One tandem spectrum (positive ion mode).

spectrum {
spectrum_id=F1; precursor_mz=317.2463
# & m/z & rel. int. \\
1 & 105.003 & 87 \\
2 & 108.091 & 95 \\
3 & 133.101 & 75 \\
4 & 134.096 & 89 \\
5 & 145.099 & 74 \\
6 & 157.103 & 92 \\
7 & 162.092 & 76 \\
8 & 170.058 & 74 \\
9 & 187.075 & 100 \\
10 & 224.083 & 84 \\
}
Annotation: Tentative composition C21H33O2+. A better scan would help confirm this. Some main peaks are unassigned, so the spectrum may be mixed. The spectrum may be mixed. It comes off at 427 s. Collision energy 15.

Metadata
MS platform: Waters SYNAPT G2-S
